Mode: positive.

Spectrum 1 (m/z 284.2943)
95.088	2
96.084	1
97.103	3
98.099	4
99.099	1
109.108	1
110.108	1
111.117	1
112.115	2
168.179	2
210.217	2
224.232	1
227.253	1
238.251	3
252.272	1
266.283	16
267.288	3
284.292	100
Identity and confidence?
Tentative formulas, best first: C18H38NO+, score 0.53. Top candidate: [M+H]+ of C18H37NO. Under C18H38NO+: main product ions: 266.283 C18H36N+, 111.117 C8H15+. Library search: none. Observed at 507 s.

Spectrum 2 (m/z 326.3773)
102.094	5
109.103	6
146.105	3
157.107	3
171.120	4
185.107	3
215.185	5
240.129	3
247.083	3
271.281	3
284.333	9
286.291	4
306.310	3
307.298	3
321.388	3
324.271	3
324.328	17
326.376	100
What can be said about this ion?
Precursor loses C3H6 to 284.333. Low-mass fragments fit 109.103 C8H13+. Formula: undetermined. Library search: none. Observed at 497 s.

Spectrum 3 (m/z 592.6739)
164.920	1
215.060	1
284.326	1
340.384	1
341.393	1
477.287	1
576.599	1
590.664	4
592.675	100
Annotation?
Ion formula C41H86N+; adduct and structure open. This scan alone may not settle the call. Observed at 475 s.

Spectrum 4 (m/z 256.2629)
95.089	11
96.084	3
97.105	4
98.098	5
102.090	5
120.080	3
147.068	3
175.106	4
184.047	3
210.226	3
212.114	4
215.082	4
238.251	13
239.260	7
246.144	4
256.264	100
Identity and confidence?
Ion C16H34NO+, likely [M+H]+ of C16H33NO; structure open. Observed at 474 s.

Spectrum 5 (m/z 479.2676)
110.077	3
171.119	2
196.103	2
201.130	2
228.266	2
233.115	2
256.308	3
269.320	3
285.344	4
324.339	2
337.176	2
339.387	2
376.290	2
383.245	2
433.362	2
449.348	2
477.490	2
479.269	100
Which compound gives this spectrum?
Tentative composition C28H41NaO3P+. This ion alone may not settle the call. Observed at 482 s.

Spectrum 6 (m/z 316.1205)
107.051	15
119.087	5	C9H11+
123.084	3
126.011	4
135.081	5	C9H11O+
135.118	3
154.019	17	C8H7ClO+•
156.013	7
163.111	7
197.085	14	C10H14ClN2+
217.031	4
232.055	4
260.060	100	C13H11ClN3O+ (*c1cc(C)cc(-n2nc3ccc(Cl)cc3n2)c1O)
261.060	19
262.057	24
300.091	13	C16H15ClN3O+
302.082	3
316.121	68	C17H19ClN3O+ precursor
What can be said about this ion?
[M+H]+ of C17H18ClN3O, probably Bumetrizole, Cc1cc(-n2nc3ccc(Cl)cc3n2)c(O)c(C(C)(C)C)c1. (p = 0.89). Observed at 491 s.
Structure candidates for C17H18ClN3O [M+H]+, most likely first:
  Bumetrizole, Cc1cc(-n2nc3ccc(Cl)cc3n2)c(O)c(C(C)(C)C)c1, p=89%
  other, p=11%

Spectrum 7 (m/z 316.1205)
107.051	10
119.087	7	C9H11+
123.081	7	C8H11O+
135.081	4
135.118	5	C10H15+
141.023	3
154.018	19	C6H5ClN3+ (*n1nc2ccc(Cl)cc2n1)
156.014	6
163.113	8	C11H15O+ (*c1cc(C)cc(C(C)(C)C)c1O)
197.084	13	C10H14ClN2+
217.029	4
238.122	3
260.059	100	C13H11ClN3O+ (*c1cc(C)cc(-n2nc3ccc(Cl)cc3n2)c1O)
261.061	14
262.056	26
300.090	7	C16H15ClN3O+
316.120	67	C17H19ClN3O+ precursor
Which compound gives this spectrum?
[M+H]+ of C17H18ClN3O, probably Bumetrizole, Cc1cc(-n2nc3ccc(Cl)cc3n2)c(O)c(C(C)(C)C)c1. (p = 0.89). Observed at 492 s.
Structure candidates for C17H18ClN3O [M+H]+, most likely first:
  Bumetrizole, Cc1cc(-n2nc3ccc(Cl)cc3n2)c(O)c(C(C)(C)C)c1, p=89%
  other, p=11%

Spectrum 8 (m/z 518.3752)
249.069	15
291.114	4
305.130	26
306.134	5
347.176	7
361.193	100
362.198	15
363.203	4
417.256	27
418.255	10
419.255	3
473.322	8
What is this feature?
Tentative formulas, best first: C31H53NO3P+, score 0.09. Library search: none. Observed at 507 s.

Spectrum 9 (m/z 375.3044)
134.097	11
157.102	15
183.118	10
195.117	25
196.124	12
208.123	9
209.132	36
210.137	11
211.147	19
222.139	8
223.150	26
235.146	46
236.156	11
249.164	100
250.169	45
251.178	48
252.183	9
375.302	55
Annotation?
Low-mass fragments fit 157.102 C12H13+, 134.097 C9H12N+. Formula: undetermined. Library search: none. Observed at 476 s.

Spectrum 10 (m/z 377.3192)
107.087	5	C8H11+
135.118	3
142.078	5
143.084	3
149.133	14	C11H17+
157.101	100	C12H13+
158.105	12
159.117	50	C12H15+
160.120	8
171.117	7	C13H15+
183.118	4
197.132	11
211.148	4	C16H19+
225.164	3
237.165	4
251.179	6	C19H23+
253.196	5	C19H25+
377.319	52	C28H41+ precursor
What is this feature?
Tentative composition C28H41+. (p = 0.75). Observed at 481 s.

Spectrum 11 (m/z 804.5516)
95.087	6
127.110	4
146.983	100	C2H5NaO4P+
164.995	9
263.241	10
373.269	11
465.203	5	C22H35NaO7P+
465.240	14
524.303	5
599.496	25
600.502	9
601.518	6
621.486	78
622.490	34
623.486	10
745.477	53	C41H71NaO8P+
746.482	27
804.541	24
Annotation?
A weak lead: PC O-36:5;O, C44H80NO8P, [M+Na]+. (p = 0.65). Observed at 489 s.

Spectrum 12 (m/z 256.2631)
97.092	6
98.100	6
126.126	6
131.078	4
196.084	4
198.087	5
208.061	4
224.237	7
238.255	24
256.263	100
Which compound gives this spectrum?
Ion formula C16H34NO+; adduct and structure open. Observed at 477 s.

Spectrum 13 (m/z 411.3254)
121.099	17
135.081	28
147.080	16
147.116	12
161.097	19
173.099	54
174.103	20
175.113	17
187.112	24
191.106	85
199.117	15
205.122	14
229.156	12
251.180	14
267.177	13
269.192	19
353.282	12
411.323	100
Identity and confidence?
Low-mass fragments fit 135.081 C9H11O+. Formula: undetermined. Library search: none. Observed at 478 s.

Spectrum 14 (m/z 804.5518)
146.984	98
164.993	5	C2H7NaO5P+
465.239	6
502.327	4
599.503	25
600.507	11
601.510	3
621.485	100
622.488	44
623.492	10
745.478	60	C41H71NaO8P+
746.481	28
747.484	7
804.552	77	C44H80NNaO8P+ precursor
What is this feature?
A weak lead: PC 36:4, C44H80NO8P, [M+Na]+. (p = 0.59). Observed at 492 s.

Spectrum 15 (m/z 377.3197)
107.088	5
121.102	6	C9H13+
142.080	9
149.133	9	C11H17+
157.102	100	C12H13+
158.107	10
159.118	58	C12H15+
160.123	4
171.118	11	C13H15+
173.132	3
183.117	3
197.132	8
209.134	4
211.150	6	C16H19+
251.178	5
252.187	6
253.195	5	C19H25+
377.319	61	C28H41+ precursor
Annotation?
Tentative composition C28H41+. (p = 0.75). Observed at 486 s.

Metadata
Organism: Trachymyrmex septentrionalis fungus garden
Mass spectrometer: maXis
Study design: Fungus garden of the leafcutter-like ant Trachymyrmex septentrionalis was deconstructed into fungus garden samples, corn flour substrate, ant trash and ants. Extracts were profiled by LC-MS/MS to map the chemistry of each component.
Extract: dichloromethane:methanol 2:1
Material: fungus garden
Method: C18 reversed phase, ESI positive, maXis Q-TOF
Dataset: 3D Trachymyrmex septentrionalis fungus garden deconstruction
